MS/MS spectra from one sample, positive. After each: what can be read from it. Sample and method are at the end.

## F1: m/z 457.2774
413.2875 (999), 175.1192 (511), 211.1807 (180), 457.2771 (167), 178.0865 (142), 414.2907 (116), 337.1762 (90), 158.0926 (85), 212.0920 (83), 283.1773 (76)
Ranked ion formulas (unconfirmed): C20H37N6O6+ (92% of fragment height). Neutral losses: CO2 to 413.2875. By mass alone: 158.0926 C6H12N3O2+. Retention time: 2.7 min.

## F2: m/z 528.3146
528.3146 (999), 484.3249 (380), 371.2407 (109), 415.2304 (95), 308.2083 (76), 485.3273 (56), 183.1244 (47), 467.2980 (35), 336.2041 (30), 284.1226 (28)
Neutral losses: CO2 to 484.3249. Retention time: 2.7 min.

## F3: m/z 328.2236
229.1550 (999, C11H21N2O3+ (loss of C5H9NO)), 212.0920 (137, C10H14NO4+ (loss of C6H16N2)), 169.1337 (115, C9H17N2O+ (loss of C7H13NO3)), 311.1603 (106), 328.2234 (100, precursor), 197.1286 (94, C10H17N2O2+ (loss of C6H13NO2)), 184.0970 (89, C9H14NO3+ (loss of C7H16N2O)), 230.1586 (64), 300.0869 (58), 310.0712 (34)
Tentatively CCC(C)C(NC(=O)C1CCCN1C(=O)C(N)C(C)C)C(=O)O or a related isomer (C16H29N3O4, [M+H]+). Retention time: 2.7 min.

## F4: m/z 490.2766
406.2342 (999, C21H32N3O5+ (loss of CH8O4)), 454.2553 (451, C22H36N3O7+ (loss of 2 H2O)), 436.2447 (316, C22H34N3O6+ (loss of 3 H2O)), 216.1235 (195, C10H18NO4+), 229.1550 (186, C11H21N2O3+), 407.2375 (125), 447.2719 (124, C21H39N2O8+ (loss of HNCO)), 328.2237 (92, C16H30N3O4+ (loss of C6H10O5)), 472.2661 (92, C22H38N3O8+ (loss of H2O)), 247.1444 (84, C14H19N2O2+)
Ion formula probably C22H40N3O9+. Retention time: 2.7 min.

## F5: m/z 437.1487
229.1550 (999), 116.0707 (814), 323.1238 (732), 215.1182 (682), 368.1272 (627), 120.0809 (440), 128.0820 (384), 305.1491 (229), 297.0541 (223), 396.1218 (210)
Ranked ion formulas (unconfirmed): C19H25N4O6S+ (93% of fragment height). By mass alone: 128.0820 C5H10N3O+, 116.0707 C5H10NO2+. Retention time: 2.7 min.

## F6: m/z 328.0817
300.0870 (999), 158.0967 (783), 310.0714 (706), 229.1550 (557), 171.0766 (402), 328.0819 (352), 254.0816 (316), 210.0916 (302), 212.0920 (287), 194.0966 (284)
C17H14NO6+; most likely C17H13NO6 as [M+H]+. No structure assigned. Retention time: 2.7 min.

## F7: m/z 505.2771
461.2877 (999, C23H37N6O4+ (loss of CO2)), 175.1192 (409, C6H15N4O2+), 259.1809 (242, C16H23N2O+), 462.2908 (138), 287.1756 (93, C17H23N2O2+), 444.2610 (74, C23H34N5O4+ (loss of CH3NO2)), 146.0966 (66, C10H12N+), 400.2348 (63, C21H30N5O3+ (loss of C3H7NO3)), 331.1770 (61, C17H23N4O3+ (loss of C7H14N2O3)), 158.0927 (59, C6H12N3O2+)
C24H37N6O6+; most likely C24H36N6O6 as [M+H]+. No structure assigned. Retention time: 2.7 min.

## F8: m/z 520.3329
133.0861 (999, C6H13O3+ from *CCOCCOCCO), 177.1124 (257, C8H17O4+ from *CCOCCOCCOCCO), 270.1335 (185, C13H20NO5+), 475.2658 (149), 136.0760 (123), 358.1974 (101), 120.0809 (88), 298.1287 (84), 261.1236 (76), 110.0712 (74)
[M+NH4]+ of C22H46O12, probably undecaethylene glycol, OCCOCCOCCOCCOCCOCCOCCOCCOCCOCCOCCO. Likely class: Organooxygen compounds. Retention time: 2.7 min.
Possible structures for C22H46O12 [M+NH4]+ (probability): undecaethylene glycol, OCCOCCOCCOCCOCCOCCOCCOCCOCCOCCOCCO: 0.83; other: 0.17

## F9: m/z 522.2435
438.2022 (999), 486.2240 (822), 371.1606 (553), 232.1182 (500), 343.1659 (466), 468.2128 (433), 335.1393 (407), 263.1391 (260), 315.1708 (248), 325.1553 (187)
Neutral losses: 2 H2O to 486.2240, 3 H2O to 468.2128. Retention time: 2.8 min.

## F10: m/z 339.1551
232.1335 (999, C14H18NO2+ (loss of C2H5NO4)), 277.1550 (749, C15H21N2O3+ (loss of CH2O3)), 191.0816 (464, C10H11N2O2+ (loss of C6H12O4)), 231.1495 (295, C14H19N2O+ (loss of C2H4O5)), 116.0707 (210, C5H10NO2+), 113.9638 (209), 249.1600 (206, C14H21N2O2+ (loss of C2H2O4)), 251.1757 (146, C14H23N2O2+ (loss of C2O4)), 213.1388 (134, C14H17N2+ (loss of C2H6O6)), 214.1228 (125, C14H16NO+ (loss of C2H7NO5))
C16H23N2O6+; most likely C16H22N2O6 as [M+H]+. No structure assigned. This scan alone may not settle the call. Retention time: 2.8 min.

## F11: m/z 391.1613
372.1658 (999), 140.0707 (909, C7H10NO2+), 136.0759 (899, C8H10NO+), 182.0925 (844, C8H12N3O2+), 211.1079 (789, C10H15N2O3+ (loss of C8H8N2O3)), 252.1233 (761, C13H18NO4+ (loss of C5H5N3O2)), 270.1339 (576, C13H20NO5+ (loss of C5H3N3O)), 142.0864 (524, C7H12NO2+), 182.0813 (471, C9H12NO3+), 200.1031 (381, C8H14N3O3+ (loss of C10H9NO3))
C18H23N4O6+; most likely C18H22N4O6 as [M+H]+. No structure assigned. Retention time: 2.8 min.

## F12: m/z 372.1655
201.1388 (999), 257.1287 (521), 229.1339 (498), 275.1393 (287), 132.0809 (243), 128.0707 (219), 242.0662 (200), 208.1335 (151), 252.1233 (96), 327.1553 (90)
Composition C17H26NO8+; not identified further. This scan alone may not settle the call. Much of the strong signal is not assigned to this ion. Retention time: 2.8 min.

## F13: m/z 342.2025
132.1020 (999, C6H14NO2+), 183.1130 (731, C9H15N2O2+ (loss of C7H13NO3)), 183.1494 (515, C10H19N2O+ (loss of C6H9NO4)), 228.1209 (360), 211.1442 (189, C11H19N2O2+ (loss of C5H9NO3)), 118.0863 (182, C5H12NO2+), 197.1286 (142, C10H17N2O2+ (loss of C6H11NO3)), 211.1079 (86, C10H15N2O3+ (loss of C6H13NO2)), 245.1863 (57, C12H25N2O3+ (loss of C4H3NO2)), 184.1165 (41)
C16H28N3O5+; most likely C16H27N3O5 as [M+H]+. No structure assigned. Retention time: 2.8 min.

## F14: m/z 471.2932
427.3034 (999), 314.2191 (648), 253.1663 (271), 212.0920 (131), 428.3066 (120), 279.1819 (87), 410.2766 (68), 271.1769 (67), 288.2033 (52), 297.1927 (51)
Neutral losses: CO2 to 427.3034. Retention time: 2.8 min.

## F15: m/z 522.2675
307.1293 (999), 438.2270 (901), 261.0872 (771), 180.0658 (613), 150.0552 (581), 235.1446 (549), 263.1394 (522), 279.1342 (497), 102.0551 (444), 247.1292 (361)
Ion formula probably C27H40NO9+. The call may need more than this one scan. Retention time: 2.9 min.

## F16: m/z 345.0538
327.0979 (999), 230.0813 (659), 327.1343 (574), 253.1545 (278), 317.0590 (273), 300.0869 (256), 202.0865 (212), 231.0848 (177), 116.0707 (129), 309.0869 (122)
Neutral losses: CO to 317.0590. By mass alone: 116.0707 C5H10NO2+. Retention time: 2.9 min.

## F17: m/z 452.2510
234.1240 (999, C12H16N3O2+), 249.1713 (913, C13H21N4O+), 277.1662 (389, C14H21N4O2+ (loss of C7H13NO4)), 295.1768 (368, C14H23N4O3+ (loss of C7H11NO3)), 408.2610 (140, C20H34N5O4+ (loss of CO2)), 110.0714 (108, C5H8N3+), 347.2082 (73, C18H27N4O3+ (loss of C3H7NO3)), 250.1751 (68), 235.1277 (63), 269.1611 (59, C12H21N4O3+ (loss of C9H13NO3))
Ion formula probably C21H34N5O6+. Retention time: 2.9 min.

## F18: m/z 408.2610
234.1240 (999, C12H16N3O2+ (loss of C8H18N2O2)), 120.0809 (904), 249.1714 (847, C13H21N4O+ (loss of C7H13NO3)), 226.0713 (658), 323.1969 (567, C17H27N2O4+ (loss of C3H7N3)), 286.1080 (462), 295.1767 (415, C14H23N4O3+ (loss of C6H11NO)), 277.1661 (356, C14H21N4O2+ (loss of C6H13NO2)), 287.1112 (329), 372.1656 (285)
C20H34N5O4+; most likely C20H33N5O4 as [M+H]+. No structure assigned. This scan alone may not settle the call. Retention time: 2.9 min.

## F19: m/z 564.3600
133.0861 (999, C6H13O3+ from *CCOCCOCCO), 177.1124 (239, C8H17O4+ from *CCOCCOCCOCCO), 229.1546 (109), 229.1191 (108), 120.0808 (84), 198.1124 (78, C10H16NO3+), 240.1235 (70, C12H18NO4+), 110.0713 (69), 201.1234 (66), 116.0707 (63)
[M+NH4]+ of C24H50O13, probably dodecaethylene glycol, OCCOCCOCCOCCOCCOCCOCCOCCOCCOCCOCCOCCO. Likely class: Organooxygen compounds. Retention time: 2.9 min.
Possible structures for C24H50O13 [M+NH4]+ (probability): dodecaethylene glycol, OCCOCCOCCOCCOCCOCCOCCOCCOCCOCCOCCOCCO: 0.75; other: 0.25

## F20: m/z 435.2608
225.1237 (999, C11H17N2O3+), 223.1445 (848, C12H19N2O2+), 167.1545 (701, C10H19N2+), 261.1350 (536, C13H17N4O2+ (loss of C9H18O3)), 195.1494 (492, C11H19N2O+), 367.0972 (186), 232.0971 (148, C13H14NO3+), 128.0707 (133, C6H10NO2+), 274.1077 (76, C15H16NO4+ (loss of C7H19N3O)), 226.1274 (70)
C22H35N4O5+; most likely C22H34N4O5 as [M+H]+. No structure assigned. Retention time: 3.0 min.

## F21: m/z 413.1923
367.1868 (999, C18H27N2O6+ (loss of CH2O2)), 252.1233 (662, C13H18NO4+ (loss of C6H11NO4)), 270.1339 (479, C13H20NO5+ (loss of C6H9NO3)), 298.1289 (415, C14H20NO6+ (loss of C5H9NO2)), 116.0708 (327, C5H10NO2+), 253.1178 (224, C12H17N2O4+ (loss of C7H12O4)), 413.1931 (122, precursor), 368.1903 (110), 224.1285 (80, C12H18NO3+ (loss of C7H11NO5)), 321.1812 (72, C17H25N2O4+ (loss of C2H4O4))
C19H29N2O8+; most likely C19H28N2O8 as [M+H]+. No structure assigned. Likely class: Carboxylic acids and derivatives. Retention time: 3.1 min.

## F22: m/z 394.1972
235.1079 (999, C12H15N2O3+ (loss of C7H13NO3)), 120.0808 (308), 166.0864 (163, C9H12NO2+), 236.1115 (90), 263.1029 (85, C13H15N2O4+ (loss of C6H13NO2)), 218.0814 (55, C12H12NO3+ (loss of C7H16N2O3)), 132.1020 (41, C6H14NO2+), 130.0652 (38), 183.1129 (37), 245.0923 (33)
C19H28N3O6+; most likely C19H27N3O6 as [M+H]+. No structure assigned. Retention time: 3.1 min.
Possible structures for C19H27N3O6 [M+H]+ (probability): Asp-Phe-Leu, CC(C)CC(NC(=O)C(Cc1ccccc1)NC(=O)C(N)CC(=O)O)C(=O)O: 0.11; Asp-Phe-Ile, CCC(C)C(NC(=O)C(Cc1ccccc1)NC(=O)C(N)CC(=O)O)C(=O)O: 0.08; other: 0.81

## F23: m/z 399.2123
336.1445 (999, C17H22NO6+ (loss of C2H9NO)), 120.0809 (284), 216.1022 (112, C13H14NO2+ (loss of C6H17NO5)), 234.1127 (105, C13H16NO3+ (loss of C6H15NO4)), 337.1479 (104), 244.0971 (70), 188.0684 (64), 222.1127 (54, C12H16NO3+ (loss of C7H15NO4)), 262.1077 (48), 251.1005 (34)
Ion formula probably C19H31N2O7+. Retention time: 3.1 min.

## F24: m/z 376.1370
376.1370 (999, precursor), 262.1052 (869, C12H17NNaO4+ (loss of C5H6O3)), 166.0864 (430, C9H12NO2+), 120.0809 (407), 183.1129 (190), 263.1086 (60), 229.0685 (53, C8H14NaO6+ (loss of C9H9NO))
C17H23NNaO7+; most likely C17H23NO7 as [M+Na]+. No structure assigned. Likely class: Carboxylic acids and derivatives. This scan alone may not settle the call. Retention time: 3.2 min.

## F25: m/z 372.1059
372.1058 (999, precursor), 225.0373 (613, C8H10NaO6+ (loss of C9H9NO)), 188.0684 (574, C9H11NNaO2+ (loss of C8H8O5)), 328.1161 (61, C16H19NNaO5+ (loss of CO2)), 336.1435 (56), 120.0809 (51), 132.1020 (47, C6H14NO2+), 309.1459 (36), 213.1233 (29), 226.0406 (27)
Ion formula probably C17H19NNaO7+. Another ion of the same compound would help confirm this. Retention time: 3.2 min.

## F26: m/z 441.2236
128.1071 (999, C7H14NO+), 321.1812 (476, C17H25N2O4+ (loss of C4H8O4)), 357.1812 (450, C20H25N2O4+ (loss of CH8O4)), 279.1706 (176, C15H23N2O3+ (loss of C6H10O5)), 208.0970 (127, C11H14NO3+), 275.1756 (119, C16H23N2O2+ (loss of C5H10O6)), 166.0864 (106, C9H12NO2+), 244.0970 (81), 387.1922 (73, C21H27N2O5+ (loss of 3 H2O)), 405.2021 (61, C21H29N2O6+ (loss of 2 H2O))
C21H33N2O8+; most likely C21H32N2O8 as [M+H]+. No structure assigned. Likely class: Carboxylic acids and derivatives. Retention time: 3.3 min.
Possible structures for C21H32N2O8 [M+H]+ (probability): CC(C)CC(NC1OC(CO)C(O)C(O)C1O)C(=O)NC(Cc1ccccc1)C(=O)O (in silico): 0.11; other: 0.89

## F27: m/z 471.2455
312.1556 (999, C14H22N3O5+ (loss of C7H13NO3)), 227.0664 (776, C9H11N2O5+), 132.1020 (441, C6H14NO2+), 340.1507 (390, C15H22N3O6+ (loss of C6H13NO2)), 211.1079 (388, C10H15N2O3+), 294.1451 (331, C14H20N3O4+ (loss of C7H15NO4)), 102.0551 (188, C4H8NO2+), 209.0559 (183, C9H9N2O4+), 313.1595 (100), 341.1343 (84, C15H21N2O7+ (loss of C6H14N2O))
Ion formula probably C21H35N4O8+. Retention time: 3.3 min.

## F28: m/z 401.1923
284.1132 (999, C13H18NO6+ (loss of C5H11NO2)), 256.1183 (623, C12H18NO5+ (loss of C6H11NO3)), 238.1076 (406, C12H16NO4+ (loss of C6H13NO4)), 355.1869 (383, C17H27N2O6+ (loss of CH2O2)), 309.1812 (238, C16H25N2O4+ (loss of C2H4O4)), 285.1164 (104), 255.1343 (96, C12H19N2O4+ (loss of C6H10O4)), 210.1127 (88, C11H16NO3+ (loss of C7H13NO5)), 337.1764 (83, C17H25N2O5+ (loss of CH2O2 + H2O)), 354.1746 (82)
C18H29N2O8+; most likely C18H28N2O8 as [M+H]+. No structure assigned. This scan alone may not settle the call. Retention time: 3.3 min.

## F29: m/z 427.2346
167.1545 (999, C10H19N2+), 223.1444 (753, C12H19N2O2+), 195.1494 (695, C11H19N2O+), 330.1816 (264, C18H24N3O3+ (loss of C5H7NO)), 217.0976 (261, C12H13N2O2+), 183.1494 (192, C10H19N2O+), 286.1919 (165, C17H24N3O+ (loss of C6H7NO3)), 427.2347 (132, precursor), 235.1081 (109, C12H15N2O3+ (loss of C11H16N2O)), 363.1552 (84)
Ion formula probably C23H31N4O4+. Retention time: 3.4 min.

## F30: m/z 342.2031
118.0864 (999, C5H12NO2+), 197.1287 (985, C10H17N2O2+ (loss of C6H11NO3)), 211.1080 (161, C10H15N2O3+ (loss of C6H13NO2)), 129.0660 (137, C5H9N2O2+), 212.0920 (112, C10H14NO4+ (loss of C6H14N2O)), 225.1238 (83, C11H17N2O3+ (loss of C5H11NO2)), 116.0707 (72, C5H10NO2+), 132.1022 (64, C6H14NO2+), 208.1335 (63, C12H18NO2+ (loss of C4H10N2O3)), 198.1322 (53)
C16H28N3O5+; most likely C16H27N3O5 as [M+H]+. No structure assigned. Retention time: 3.4 min.

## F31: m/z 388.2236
201.1388 (999, C13H17N2+ (loss of C8H13NO4)), 257.1287 (509, C15H17N2O2+ (loss of C6H13NO2)), 291.1706 (488, C16H23N2O3+ (loss of C5H7NO)), 188.0708 (428, C11H10NO2+), 229.1339 (426, C14H17N2O+ (loss of C7H13NO3)), 132.0809 (419, C9H10N+), 343.1292 (407), 120.0809 (374), 159.0919 (207, C10H11N2+), 325.1184 (201)
C21H30N3O4+; most likely C21H29N3O4 as [M+H]+. No structure assigned. Retention time: 3.5 min.

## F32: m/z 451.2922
167.1546 (999, C10H19N2+), 223.1445 (773, C12H19N2O2+), 195.1494 (623, C11H19N2O+), 359.1606 (439), 241.1551 (282, C12H21N2O3+), 189.0760 (159, C8H13O5+), 433.1974 (95), 286.1286 (91), 120.0810 (78), 171.0655 (59, C8H11O4+)
Ion formula probably C23H39N4O5+. Retention time: 3.5 min.

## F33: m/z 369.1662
210.0763 (999, C10H12NO4+ (loss of C7H13NO3)), 166.0865 (234, C9H12NO2+), 325.1760 (139, C16H25N2O5+ (loss of CO2)), 323.1606 (113, C16H23N2O5+ (loss of CH2O2)), 211.1442 (97, C11H19N2O2+ (loss of C6H6O5)), 211.0799 (66), 256.0760 (60), 300.0663 (49), 284.0706 (48), 279.1708 (38)
C17H25N2O7+; most likely C17H24N2O7 as [M+H]+. No structure assigned. Likely class: Carboxylic acids and derivatives. Retention time: 3.5 min.

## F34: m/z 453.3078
223.1444 (999, C12H19N2O2+), 195.1494 (334, C11H19N2O+), 167.1545 (316, C10H19N2+), 322.2128 (180, C17H28N3O3+ (loss of C6H13NO2)), 224.1480 (71), 225.1599 (35)
C23H41N4O5+; most likely C23H40N4O5 as [M+H]+. No structure assigned. Retention time: 3.5 min.

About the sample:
Organism or sample type: Streptomyces atratus
Instrument: Q Exactive
Preparation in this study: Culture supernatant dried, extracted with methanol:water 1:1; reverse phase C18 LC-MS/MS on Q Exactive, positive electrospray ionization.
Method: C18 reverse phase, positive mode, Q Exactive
Material: culture supernatant
Extract: methanol-water (1:1)
Medium: R2A
Strain: Streptomyces atratus
Dataset: Populus trees 153 microbial isolates
Repository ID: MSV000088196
